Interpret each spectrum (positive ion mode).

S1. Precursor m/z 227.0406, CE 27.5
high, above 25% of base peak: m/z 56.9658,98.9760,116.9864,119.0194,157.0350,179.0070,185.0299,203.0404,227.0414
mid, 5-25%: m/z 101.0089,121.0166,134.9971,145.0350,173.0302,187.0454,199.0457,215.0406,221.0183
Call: Mass differences fit CO to 199.0457, C2H2O to 185.0299. Formula: undetermined. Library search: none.

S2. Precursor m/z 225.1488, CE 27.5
high, above 25% of base peak: m/z 165.0914 [C10H13O2+ (loss of C3H8O)]
mid, 5-25%: m/z 55.0552 [C4H7+ (loss of C9H14O3)],67.0551 [C5H7+ (loss of C8H14O3)],81.0706 [C6H9+ (loss of C7H12O3)],85.0292 [C4H5O2+ (loss of C9H16O)],95.0862 [C7H11+ (loss of C6H10O3)],109.1018 [C8H13+ (loss of C5H8O3)],119.0858 [C9H11+ (loss of C4H10O3)],123.0811 [C8H11O+ (loss of C5H10O2)],123.1173 [C9H15+ (loss of C4H6O3)],137.0963 [C9H13O+ (loss of C4H8O2)],151.0754 [C9H11O2+ (loss of C4H10O)],153.0913 [C9H13O2+ (loss of C4H8O)],207.1385 [C13H19O2+ (loss of H2O)],225.1488 [C13H21O3+ precursor]
low, below 5%: m/z 107.0859 [C8H11+ (loss of C5H10O3)],135.0808 [C9H11O+ (loss of C4H10O2)],149.0969 [C10H13O+ (loss of C3H8O2)]
Call: Ion formula probably C13H21O3+. This spectrum alone may not be enough to confirm it.

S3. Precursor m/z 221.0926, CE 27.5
high, above 25% of base peak: m/z 130.0654 [C9H8N+ (loss of C2H5NO3)],132.0447 [C8H6NO+ (loss of C3H7NO2)],157.0764 [C10H9N2+ (loss of CH2O2 + H2O)],158.0604 [C10H8NO+ (loss of CH5NO2)],175.0870 [C10H11N2O+ (loss of CH2O2)]
mid, 5-25%: m/z 56.9657,98.9760,155.0469,203.0819 [C11H11N2O2+ (loss of H2O)],221.0925 [C11H13N2O3+ precursor]
low, below 5%: m/z 94.0658 [C6H8N+ (loss of C5H5NO3)],204.0654 [C11H10NO3+ (loss of NH3)]
Call: Tentatively Oxindolylalanine, NC(CC1C(=O)Nc2ccccc21)C(=O)O (C11H12N2O3, [M+H]+).
Possible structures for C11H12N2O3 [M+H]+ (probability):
  Oxindolylalanine, NC(CC1C(=O)Nc2ccccc21)C(=O)O (0.62)
  O=C(O)C1CC2c3ccccc3NOC2N1 (0.04)
  2-(3-amino-2-oxo-3,4-dihydro-1H-quinolin-4-yl)acetic acid, NC1C(=O)Nc2ccccc2C1CC(=O)O (0.04)
  O=C(O)C1CC2(O)c3ccccc3NC2N1 (0.03)
  something else (0.27)

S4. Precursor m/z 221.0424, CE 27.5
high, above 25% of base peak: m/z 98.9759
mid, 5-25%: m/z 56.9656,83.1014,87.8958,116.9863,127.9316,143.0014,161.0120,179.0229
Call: Likely inorganic or metal-containing ion.

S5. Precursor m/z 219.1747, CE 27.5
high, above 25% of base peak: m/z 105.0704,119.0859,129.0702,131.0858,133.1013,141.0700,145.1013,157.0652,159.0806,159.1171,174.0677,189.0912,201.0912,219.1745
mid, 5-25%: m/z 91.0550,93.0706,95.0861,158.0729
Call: Composition C15H23O+; not identified further.

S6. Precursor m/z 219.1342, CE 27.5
high, above 25% of base peak: m/z 60.0453 [C2H6NO+ (loss of C7H13NO3)],86.0971 [C5H12N+ (loss of C4H7NO4)],132.1021 [C6H14NO2+ (loss of C3H5NO2)]
mid, 5-25%: m/z 56.9657,72.0816 [C4H10N+ (loss of C5H9NO4)],98.9759,173.1285 [C8H17N2O2+ (loss of CH2O2)],203.1431,219.1341 [C9H19N2O4+ precursor]
low, below 5%: m/z 116.9862
Call: C9H19N2O4+; most likely C9H18N2O4 as [M+H]+. No structure assigned. Likely class: Carboxylic acids and derivatives.
Possible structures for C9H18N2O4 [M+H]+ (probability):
  Serylleucine, CC(C)CC(NC(=O)C(N)CO)C(=O)O (0.30)
  Ser-Ile, CCC(C)C(NC(=O)C(N)CO)C(=O)O (0.13)
  something else (0.57)

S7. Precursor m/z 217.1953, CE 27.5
high, above 25% of base peak: m/z 81.0706 [C6H9+ (loss of C10H16)],95.0861 [C7H11+ (loss of C9H14)],105.0704 [C8H9+ (loss of C8H16)],107.0861 [C8H11+ (loss of C8H14)],109.1016 [C8H13+ (loss of C8H12)],119.0859 [C9H11+ (loss of C7H14)],121.1015 [C9H13+ (loss of C7H12)],147.1170 [C11H15+ (loss of C5H10)],161.1327 [C12H17+ (loss of C4H8)],217.1953 [C16H25+ precursor]
mid, 5-25%: m/z 55.0551 [C4H7+ (loss of C12H18)],67.0551 [C5H7+ (loss of C11H18)],69.0707 [C5H9+ (loss of C11H16)],93.0704 [C7H9+ (loss of C9H16)],111.0445,123.1172 [C9H15+ (loss of C7H10)],133.1012 [C10H13+ (loss of C6H12)],155.0704
Call: Ion formula probably C16H25+.

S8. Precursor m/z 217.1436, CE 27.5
high, above 25% of base peak: m/z 55.0551 [C4H7+ (loss of C7H14O4)],79.0550 [C6H7+ (loss of C5H14O4)],83.0499 [C5H7O+ (loss of C6H14O3)],91.0548 [C7H7+ (loss of C4H14O4)],105.0704 [C8H9+ (loss of C3H12O4)],107.0861 [C8H11+ (loss of C3H10O4)],111.0445 [C6H7O2+ (loss of C5H14O2)],119.0859 [C9H11+ (loss of C2H10O4)],121.0652 [C8H9O+ (loss of C3H12O3)],131.0859 [C10H11+ (loss of CH10O4)],135.0807 [C9H11O+ (loss of C2H10O3)],143.0856,145.1014 [C11H13+ (loss of H8O4)],155.0705 [C8H11O3+ (loss of C3H10O)],157.1015,159.1171,173.0813 [C8H13O4+ (loss of C3H8)],199.1483
Call: C11H21O4+; most likely C11H20O4 as [M+H]+. No structure assigned.

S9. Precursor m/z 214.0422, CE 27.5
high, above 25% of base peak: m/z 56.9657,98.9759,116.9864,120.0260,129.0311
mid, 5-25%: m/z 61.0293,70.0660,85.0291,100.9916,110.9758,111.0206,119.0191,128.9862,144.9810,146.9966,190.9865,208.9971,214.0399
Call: Formula: undetermined. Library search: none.

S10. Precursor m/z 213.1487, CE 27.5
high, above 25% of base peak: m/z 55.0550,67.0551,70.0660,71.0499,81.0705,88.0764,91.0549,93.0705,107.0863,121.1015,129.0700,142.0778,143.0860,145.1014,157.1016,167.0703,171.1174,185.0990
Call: Fragments with one fitting formula: 121.1015 C9H13+, 107.0863 C8H11+, 93.0705 C7H9+, 81.0705 C6H9+, 71.0499 C4H7O+. Formula: undetermined. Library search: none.

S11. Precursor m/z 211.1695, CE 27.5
high, above 25% of base peak: m/z 67.0552 [C5H7+ (loss of C8H16O2)],69.0708 [C5H9+ (loss of C8H14O2)],81.0706 [C6H9+ (loss of C7H14O2)],93.0705 [C7H9+ (loss of C6H14O2)],95.0862 [C7H11+ (loss of C6H12O2)],105.0704 [C8H9+ (loss of C5H14O2)],107.0861 [C8H11+ (loss of C5H12O2)],109.1017 [C8H13+ (loss of C5H10O2)],119.0859,121.1015 [C9H13+ (loss of C4H10O2)],123.1172 [C9H15+ (loss of C4H8O2)],125.0965 [C8H13O+ (loss of C5H10O)],133.1015 [C10H13+ (loss of C3H10O2)],135.1170 [C10H15+ (loss of C3H8O2)],167.0705,175.1485 [C13H19+ (loss of 2 H2O)],193.1591 [C13H21O+ (loss of H2O)],211.1697 [C13H23O2+ precursor]
Call: C13H23O2+; most likely C13H22O2 as [M+H]+. No structure assigned.

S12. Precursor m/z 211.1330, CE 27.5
high, above 25% of base peak: m/z 67.0551 [C5H7+ (loss of C7H12O3)],69.0707 [C5H9+ (loss of C7H10O3)],79.0550 [C6H7+ (loss of C6H12O3)],81.0707 [C6H9+ (loss of C6H10O3)],91.0548 [C7H7+ (loss of C5H12O3)],93.0704 [C7H9+ (loss of C5H10O3)],95.0861 [C7H11+ (loss of C5H8O3)],105.0704 [C8H9+ (loss of C4H10O3)],119.0859 [C9H11+ (loss of C3H8O3)],123.1171 [C9H15+ (loss of C3H4O3)],133.1013 [C10H13+ (loss of C2H6O3)],137.0596 [C8H9O2+ (loss of C4H10O)],147.1169 [C11H15+ (loss of CH2O2 + H2O)],165.1276 [C11H17O+ (loss of CH2O2)],167.0712 [C9H11O3+ (loss of C3H8)],175.1121 [C12H15O+ (loss of 2 H2O)],193.1227 [C12H17O2+ (loss of H2O)]
mid, 5-25%: m/z 121.1016 [C9H13+ (loss of C3H6O3)]
Call: Tentatively the lipid FA 12:2;O2 (C12H20O4, [M+H-H2O]+).

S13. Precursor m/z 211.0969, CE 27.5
high, above 25% of base peak: m/z 149.0600 [C9H9O2+ (loss of C2H6O2)],167.0707 [C9H11O3+ (loss of C2H4O)],181.0862 [C10H13O3+ (loss of CH2O)]
mid, 5-25%: m/z 91.0550 [C7H7+ (loss of C4H8O4)],93.0706 [C7H9+ (loss of C4H6O4)],103.0548 [C8H7+ (loss of C3H8O4)],121.0652 [C8H9O+ (loss of C3H6O3)],123.0445 [C7H7O2+ (loss of C4H8O2)],137.0599 [C8H9O2+ (loss of C3H6O2)],166.0629
low, below 5%: m/z 78.0473,98.9760,161.0601 [C10H9O2+ (loss of CH6O2)]
Call: Ion formula probably C11H15O4+. This spectrum alone may not be enough to confirm it.

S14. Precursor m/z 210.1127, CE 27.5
high, above 25% of base peak: m/z 164.1073 [C10H14NO+ (loss of CH2O2)]
mid, 5-25%: m/z 103.0548 [C8H7+ (loss of C3H9NO3)],105.0704 [C8H9+ (loss of C3H7NO3)],119.0734,120.0812 [C8H10N+ (loss of C3H6O3)],129.0702 [C10H9+ (loss of CH7NO3)],146.0967 [C10H12N+ (loss of CH2O2 + H2O)],210.1128 [C11H16NO3+ precursor]
low, below 5%: m/z 118.0655 [C8H8N+ (loss of C3H8O3)]
Call: Tentatively 2-(2-hydroxyethylamino)-3-phenylpropanoic acid, O=C(O)C(Cc1ccccc1)NCCO (C11H15NO3, [M+H]+). Likely class: Carboxylic acids and derivatives.
Possible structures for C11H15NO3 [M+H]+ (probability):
  2-(2-hydroxyethylamino)-3-phenylpropanoic acid, O=C(O)C(Cc1ccccc1)NCCO (0.67)
  something else (0.33)

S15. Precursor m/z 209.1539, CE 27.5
high, above 25% of base peak: m/z 91.0549 [C7H7+ (loss of C6H14O2)],106.0418 [C7H6O+•],107.0860 [C8H11+ (loss of C5H10O2)],121.0652 [C8H9O+ (loss of C5H12O)],125.0964 [C8H13O+ (loss of C5H8O)],149.0600,191.1432 [C13H19O+ (loss of H2O)],209.1537 [C13H21O2+ precursor]
mid, 5-25%: m/z 69.0344 [C4H5O+ (loss of C9H16O)],81.0707 [C6H9+ (loss of C7H12O2)],93.0706 [C7H9+ (loss of C6H12O2)],95.0861 [C7H11+ (loss of C6H10O2)],109.0653 [C7H9O+ (loss of C6H12O)],121.1015 [C9H13+ (loss of C4H8O2)],135.0808 [C9H11O+ (loss of C4H10O)],153.0912 [C9H13O2+ (loss of C4H8)],173.1328 [C13H17+ (loss of 2 H2O)],177.0548
Call: C13H21O2+; most likely C13H20O2 as [M+H]+. No structure assigned.

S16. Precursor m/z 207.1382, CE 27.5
high, above 25% of base peak: m/z 105.0704 [C8H9+ (loss of C5H10O2)],109.0653 [C7H9O+ (loss of C6H10O)],111.0809 [C7H11O+ (loss of C6H8O)],147.1171 [C11H15+ (loss of C2H4O2)],161.0600,176.0835,207.1382 [C13H19O2+ precursor]
mid, 5-25%: m/z 67.0551 [C5H7+ (loss of C8H12O2)],91.0549 [C7H7+ (loss of C6H12O2)],107.0860 [C8H11+ (loss of C5H8O2)],119.0860 [C9H11+ (loss of C4H8O2)],121.1016 [C9H13+ (loss of C4H6O2)],123.0808 [C8H11O+ (loss of C5H8O)],133.0651 [C9H9O+ (loss of C4H10O)],149.0963 [C10H13O+ (loss of C3H6O)],151.0754 [C9H11O2+ (loss of C4H8)],161.1329 [C12H17+ (loss of CH2O2)],189.1276 [C13H17O+ (loss of H2O)]
Call: Composition C13H19O2+; not identified further.

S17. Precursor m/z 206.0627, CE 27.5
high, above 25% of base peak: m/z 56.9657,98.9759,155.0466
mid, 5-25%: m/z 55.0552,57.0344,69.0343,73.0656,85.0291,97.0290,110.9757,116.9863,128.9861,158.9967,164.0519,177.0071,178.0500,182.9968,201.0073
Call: Mass differences fit C2H2O to 164.0519. Formula: undetermined. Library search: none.

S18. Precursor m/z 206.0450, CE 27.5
high, above 25% of base peak: m/z 178.0501 [C9H8NO3+ (loss of CO)],206.0451 [C10H8NO4+ precursor]
mid, 5-25%: m/z 178.0846
low, below 5%: m/z 160.0759,201.0072
Call: Tentatively xanthurenic acid, O=C(O)c1cc(O)c2cccc(O)c2n1 (C10H7NO4, [M+H]+).
Possible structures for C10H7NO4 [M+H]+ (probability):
  xanthurenic acid, O=C(O)c1cc(O)c2cccc(O)c2n1 (0.56)
  6-hydroxykynurenic acid, O=C(O)c1cc(=O)c2cc(O)ccc2[nH]1 (0.05)
  something else (0.39)

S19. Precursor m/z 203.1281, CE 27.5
high, above 25% of base peak: m/z 79.0550 [C6H7+ (loss of C4H12O4)],107.0497 [C7H7O+ (loss of C3H12O3)],107.0860 [C8H11+ (loss of C2H8O4)],121.0652 [C8H9O+ (loss of C2H10O3)],135.0807 [C9H11O+ (loss of CH8O3)],153.0912 [C9H13O2+ (loss of CH6O2)]
mid, 5-25%: m/z 71.0500 [C4H7O+ (loss of C6H12O3)],81.0343 [C5H5O+ (loss of C5H14O3)],81.0707 [C6H9+ (loss of C4H10O4)],91.0549 [C7H7+ (loss of C3H12O4)],93.0706 [C7H9+ (loss of C3H10O4)],99.0446 [C5H7O2+ (loss of C5H12O2)],105.0704 [C8H9+ (loss of C2H10O4)],109.0653 [C7H9O+ (loss of C3H10O3)],127.0759 [C7H11O2+ (loss of C3H8O2)],149.0964 [C10H13O+ (loss of 3 H2O)],157.0764,175.0752
Call: C10H19O4+; most likely C10H18O4 as [M+H]+. No structure assigned.

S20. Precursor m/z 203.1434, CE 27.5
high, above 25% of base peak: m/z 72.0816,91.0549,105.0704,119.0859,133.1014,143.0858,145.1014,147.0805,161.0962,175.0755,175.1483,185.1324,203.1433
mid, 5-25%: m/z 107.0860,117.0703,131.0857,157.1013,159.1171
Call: Mass differences fit H2O to 185.1324, CO to 175.1483, C3H6 to 161.0962, C4H8 to 147.0805. Fragments with one fitting formula: 159.1171 C12H15+, 157.1013 C12H13+, 145.1014 C11H13+, 143.0858 C11H11+, 133.1014 C10H13+, 131.0857 C10H11+, 119.0859 C9H11+, 117.0703 C9H9+, 107.0860 C8H11+, 105.0704 C8H9+, 91.0549 C7H7+. Formula: undetermined. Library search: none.

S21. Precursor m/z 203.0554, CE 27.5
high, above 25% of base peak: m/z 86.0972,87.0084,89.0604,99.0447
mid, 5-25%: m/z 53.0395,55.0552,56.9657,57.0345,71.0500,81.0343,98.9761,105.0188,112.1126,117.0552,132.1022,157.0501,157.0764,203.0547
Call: Mass differences fit C3H2O3 to 117.0552. Fragments with one fitting formula: 157.0501 C7H9O4+, 117.0552 C5H9O3+, 105.0188 C3H5O4+, 99.0447 C5H7O2+, 89.0604 C4H9O2+, 87.0084 C3H3O3+, 81.0343 C5H5O+. Formula: undetermined. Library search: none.

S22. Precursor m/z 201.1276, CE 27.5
high, above 25% of base peak: m/z 131.0859 [C10H11+ (loss of C4H6O)],159.0808 [C11H11O+ (loss of C3H6)],201.1278 [C14H17O+ precursor]
mid, 5-25%: m/z 81.0705 [C6H9+ (loss of C8H8O)],91.0550 [C7H7+ (loss of C7H10O)],105.0704 [C8H9+ (loss of C6H8O)],117.0705 [C9H9+ (loss of C5H8O)],118.9678,119.0859 [C9H11+ (loss of C5H6O)],128.0620,129.0703 [C10H9+ (loss of C4H8O)],141.0702 [C11H9+ (loss of C3H8O)],143.0857 [C11H11+ (loss of C3H6O)],145.1015 [C11H13+ (loss of C3H4O)],159.1170 [C12H15+ (loss of C2H2O)],173.0963 [C12H13O+ (loss of C2H4)],173.1330 [C13H17+ (loss of CO)],177.9809
Call: Ion formula probably C14H17O+. This spectrum alone may not be enough to confirm it.

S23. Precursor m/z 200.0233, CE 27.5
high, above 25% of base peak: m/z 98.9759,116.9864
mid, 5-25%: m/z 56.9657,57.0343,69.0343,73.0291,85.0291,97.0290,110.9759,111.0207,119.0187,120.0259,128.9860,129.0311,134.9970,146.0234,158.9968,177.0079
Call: Reads as calcium adduct ion (CaC6H10NO4+).

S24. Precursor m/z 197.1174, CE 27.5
high, above 25% of base peak: m/z 93.0705 [C7H9+ (loss of C4H8O3)],105.0339 [C7H5O+ (loss of C4H12O2)],105.0703 [C8H9+ (loss of C3H8O3)],107.0860 [C8H11+ (loss of C3H6O3)],133.1013 [C10H13+ (loss of CH2O2 + H2O)],135.1169 [C10H15+ (loss of CH2O3)],161.0963 [C11H13O+ (loss of 2 H2O)],179.1068 [C11H15O2+ (loss of H2O)],197.1173 [C11H17O3+ precursor]
mid, 5-25%: m/z 67.0551 [C5H7+ (loss of C6H10O3)],79.0550 [C6H7+ (loss of C5H10O3)],91.0548 [C7H7+ (loss of C4H10O3)],95.0497 [C6H7O+ (loss of C5H10O2)],109.1015 [C8H13+ (loss of C3H4O3)],119.0859 [C9H11+ (loss of C2H6O3)],121.0651 [C8H9O+ (loss of C3H8O2)],123.0440 [C7H7O2+ (loss of C4H10O)],151.1116 [C10H15O+ (loss of CH2O2)]
Call: Likely Loliolide, CC1(C)CC(O)CC2(C)OC(=O)C=C12 (C11H16O3, [M+H]+). Likely class: Benzofurans.
Possible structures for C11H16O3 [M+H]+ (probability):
  Loliolide, CC1(C)CC(O)CC2(C)OC(=O)C=C12 (0.83)
  something else (0.17)

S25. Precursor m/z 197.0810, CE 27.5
high, above 25% of base peak: m/z 151.0392 [C8H7O3+ (loss of C2H6O)]
mid, 5-25%: m/z 73.0292 [C3H5O2+ (loss of C7H8O2)],125.0600 [C7H9O2+ (loss of C3H4O2)],179.0705 [C10H11O3+ (loss of H2O)],197.0811 [C10H13O4+ precursor]
Call: Tentatively beta-Hydroxypropiovanillone, COc1cc(C(=O)CCO)ccc1O (C10H12O4, [M+H]+). Likely class: Organooxygen compounds.
Possible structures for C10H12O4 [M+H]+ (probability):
  beta-Hydroxypropiovanillone, COc1cc(C(=O)CCO)ccc1O (0.62)
  something else (0.38)

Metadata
Species named by the depositors: Euonymus alatus
Acquired on: Q Exactive
Project: Reference metabolome of Euonymus alatus, several tissues, redundant spectra removed
